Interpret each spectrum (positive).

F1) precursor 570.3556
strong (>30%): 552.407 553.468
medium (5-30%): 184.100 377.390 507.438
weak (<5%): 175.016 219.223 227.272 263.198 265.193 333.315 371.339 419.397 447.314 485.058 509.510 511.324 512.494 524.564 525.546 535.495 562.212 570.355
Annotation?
Composition C30H53NO7P+; not identified further. This scan alone may not settle the call. Much of the strong signal is not assigned to this ion. Retention time: 17.2 min.

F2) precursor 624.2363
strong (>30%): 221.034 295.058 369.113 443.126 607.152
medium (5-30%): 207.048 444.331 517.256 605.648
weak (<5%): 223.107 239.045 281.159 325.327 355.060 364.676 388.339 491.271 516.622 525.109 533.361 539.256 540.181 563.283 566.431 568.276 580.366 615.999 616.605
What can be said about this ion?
Reads as siloxane background ion. This scan alone may not settle the call. Retention time: 17.3 min.

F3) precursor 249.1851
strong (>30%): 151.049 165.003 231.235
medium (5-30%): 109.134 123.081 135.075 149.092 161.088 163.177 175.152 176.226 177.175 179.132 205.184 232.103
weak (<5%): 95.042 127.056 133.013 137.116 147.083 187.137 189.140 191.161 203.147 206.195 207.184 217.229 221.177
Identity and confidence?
Composition C16H25O2+; not identified further. This scan alone may not settle the call. Much of the strong signal is not assigned to this ion. Retention time: 17.3 min.

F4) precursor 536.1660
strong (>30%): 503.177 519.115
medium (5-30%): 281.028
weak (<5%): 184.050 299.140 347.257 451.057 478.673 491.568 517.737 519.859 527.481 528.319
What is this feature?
Reads as siloxane background ion. This scan alone may not settle the call. Retention time: 17.3 min.

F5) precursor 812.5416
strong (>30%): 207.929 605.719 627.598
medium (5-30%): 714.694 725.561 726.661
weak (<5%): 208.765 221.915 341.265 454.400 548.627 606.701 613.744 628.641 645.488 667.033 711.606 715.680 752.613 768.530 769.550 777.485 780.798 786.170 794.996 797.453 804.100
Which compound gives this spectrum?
Best ion formula, uncertain: C44H79NO10P+. This scan alone may not settle the call. Retention time: 17.4 min.

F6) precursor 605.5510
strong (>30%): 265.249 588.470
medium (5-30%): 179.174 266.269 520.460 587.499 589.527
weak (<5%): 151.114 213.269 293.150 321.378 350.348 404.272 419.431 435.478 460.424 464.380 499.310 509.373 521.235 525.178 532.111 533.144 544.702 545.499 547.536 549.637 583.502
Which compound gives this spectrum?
Composition C39H73O4+; not identified further. This scan alone may not settle the call. Much of the strong signal is not assigned to this ion. Retention time: 17.4 min.

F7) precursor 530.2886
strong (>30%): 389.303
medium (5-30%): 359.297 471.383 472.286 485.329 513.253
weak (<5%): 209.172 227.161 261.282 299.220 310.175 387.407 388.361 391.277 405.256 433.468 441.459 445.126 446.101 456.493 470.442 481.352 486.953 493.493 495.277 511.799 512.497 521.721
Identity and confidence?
Composition C26H45NO8P+; not identified further. This scan alone may not settle the call. Retention time: 17.4 min.

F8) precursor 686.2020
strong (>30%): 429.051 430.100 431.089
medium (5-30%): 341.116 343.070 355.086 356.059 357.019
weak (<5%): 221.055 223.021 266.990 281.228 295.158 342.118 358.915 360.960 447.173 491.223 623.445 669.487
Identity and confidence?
Reads as siloxane background ion. This scan alone may not settle the call. Retention time: 17.5 min.

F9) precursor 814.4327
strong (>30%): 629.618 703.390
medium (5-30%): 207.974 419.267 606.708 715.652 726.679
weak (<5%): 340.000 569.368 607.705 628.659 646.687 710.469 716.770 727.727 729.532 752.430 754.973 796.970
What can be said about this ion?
Composition C51H60NO8+; not identified further. Class: Benzene and substituted derivatives. This scan alone may not settle the call. Retention time: 17.5 min.
Peak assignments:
703.390 C45H53NO6+•
419.267 C24H37NO5+•

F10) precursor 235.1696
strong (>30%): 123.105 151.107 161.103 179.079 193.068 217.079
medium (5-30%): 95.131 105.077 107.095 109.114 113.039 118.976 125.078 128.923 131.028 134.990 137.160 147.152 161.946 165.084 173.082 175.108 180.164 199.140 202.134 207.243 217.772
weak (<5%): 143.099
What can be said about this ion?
Best ion formula, uncertain: C15H23O2+. This scan alone may not settle the call. Much of the strong signal is not assigned to this ion. Retention time: 17.6 min.

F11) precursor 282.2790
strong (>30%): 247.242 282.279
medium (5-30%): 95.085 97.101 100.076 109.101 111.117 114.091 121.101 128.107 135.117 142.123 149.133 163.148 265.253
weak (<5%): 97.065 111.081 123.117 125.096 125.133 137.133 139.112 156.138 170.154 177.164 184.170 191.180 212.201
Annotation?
A weak lead: FA 18:1 amide, C18H35NO, [M+H]+. Retention time: 17.6 min.
Peak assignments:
282.279 C18H36NO+ (precursor)
265.253 C18H33O+ (NH3 lost)
247.242 C18H31+ (H2O + NH3 lost)
212.201 C13H26NO+ (C5H10 lost)
184.170 C11H22NO+ (C7H14 lost)
170.154 C10H20NO+ (C8H16 lost)
156.138 C9H18NO+ (C9H18 lost)
149.133 C11H17+ (C7H19NO lost)
142.123 C8H16NO+ (C10H20 lost)
139.112 C9H15O+ (C9H21N lost)
137.133 C10H17+ (C8H19NO lost)
135.117 C10H15+ (C8H21NO lost)
128.107 C7H14NO+ (C11H22 lost)
125.133 C9H17+ (C9H19NO lost)
125.096 C8H13O+ (C10H23N lost)
123.117 C9H15+ (C9H21NO lost)
121.101 C9H13+ (C9H23NO lost)
114.091 C6H12NO+ (C12H24 lost)
111.117 C8H15+ (C10H21NO lost)
111.081 C7H11O+ (C11H25N lost)
109.101 C8H13+ (C10H23NO lost)
100.076 C5H10NO+ (C13H26 lost)
97.101 C7H13+ (C11H23NO lost)
97.065 C6H9O+ (C12H27N lost)
95.085 C7H11+ (C11H25NO lost)

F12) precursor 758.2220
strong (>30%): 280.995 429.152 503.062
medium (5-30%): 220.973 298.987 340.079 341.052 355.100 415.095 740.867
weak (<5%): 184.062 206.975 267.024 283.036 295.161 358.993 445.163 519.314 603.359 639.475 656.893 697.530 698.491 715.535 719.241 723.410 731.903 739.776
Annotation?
Reads as siloxane background ion. This scan alone may not settle the call. Retention time: 17.7 min.

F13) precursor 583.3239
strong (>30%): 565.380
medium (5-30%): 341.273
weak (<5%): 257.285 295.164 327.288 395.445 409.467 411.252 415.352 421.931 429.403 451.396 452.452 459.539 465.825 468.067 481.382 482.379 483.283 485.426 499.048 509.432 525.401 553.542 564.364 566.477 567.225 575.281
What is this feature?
Best ion formula, uncertain: C32H48NaO8+. Much of the strong signal is not assigned to this ion. Retention time: 17.7 min.

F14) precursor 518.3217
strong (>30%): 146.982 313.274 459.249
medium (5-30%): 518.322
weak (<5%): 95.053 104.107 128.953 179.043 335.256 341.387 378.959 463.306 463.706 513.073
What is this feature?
A weak lead: LPC 16:0, C24H50NO7P, [M+Na]+. Retention time: 17.8 min.
Peak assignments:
518.322 C24H50NNaO7P+ (precursor)
459.249 C21H41NaO7P+ (C3H9N lost)
313.274 C19H37O3+
146.982 C2H5NaO4P+

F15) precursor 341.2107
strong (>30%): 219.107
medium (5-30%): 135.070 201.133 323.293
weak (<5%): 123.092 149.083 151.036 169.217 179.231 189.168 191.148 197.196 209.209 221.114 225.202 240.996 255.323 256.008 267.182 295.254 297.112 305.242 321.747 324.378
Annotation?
Best ion formula, uncertain: C22H29O3+. Much of the strong signal is not assigned to this ion. Retention time: 17.9 min.

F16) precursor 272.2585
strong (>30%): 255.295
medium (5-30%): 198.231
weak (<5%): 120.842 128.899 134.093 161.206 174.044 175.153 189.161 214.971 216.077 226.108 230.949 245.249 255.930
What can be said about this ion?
Composition C16H34NO2+; not identified further. Much of the strong signal is not assigned to this ion. Retention time: 18.0 min.

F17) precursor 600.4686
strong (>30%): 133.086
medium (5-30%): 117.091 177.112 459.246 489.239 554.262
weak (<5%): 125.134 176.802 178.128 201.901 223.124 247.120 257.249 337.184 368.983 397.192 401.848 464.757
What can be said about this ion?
Likely Polidocanol, CCCCCCCCCCCCOCCOCCOCCOCCOCCOCCOCCOCCOCCO or a close isomer (C30H62O10, [M+NH4]+). Class: Organooxygen compounds. This scan alone may not settle the call. Retention time: 18.0 min.
Peak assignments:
257.249 C16H33O2+
177.112 C8H17O4+
133.086 C6H13O3+
117.091 C6H13O2+
Chance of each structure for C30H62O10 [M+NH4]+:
Polidocanol, CCCCCCCCCCCCOCCOCCOCCOCCOCCOCCOCCOCCOCCO: 71%
something else: 29%

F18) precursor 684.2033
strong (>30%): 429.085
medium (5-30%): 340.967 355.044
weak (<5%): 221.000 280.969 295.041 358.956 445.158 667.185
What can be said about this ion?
Reads as siloxane background ion. This scan alone may not settle the call. Retention time: 18.1 min.

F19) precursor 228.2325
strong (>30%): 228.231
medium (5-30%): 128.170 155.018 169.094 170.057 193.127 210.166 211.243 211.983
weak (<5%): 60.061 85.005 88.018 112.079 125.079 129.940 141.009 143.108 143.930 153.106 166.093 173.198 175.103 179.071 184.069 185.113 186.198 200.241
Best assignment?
Best ion formula, uncertain: C14H30NO+. This scan alone may not settle the call. Retention time: 18.1 min.

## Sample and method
Organism or sample type: Homo sapiens
Instrument: LTQ Orbitrap Velos
Sample: treatment: MERS-CoV delta16 mutant infection; time: 0 hours; material: Calu-3 2B4 cells; method: lipidomics, positive mode
Study: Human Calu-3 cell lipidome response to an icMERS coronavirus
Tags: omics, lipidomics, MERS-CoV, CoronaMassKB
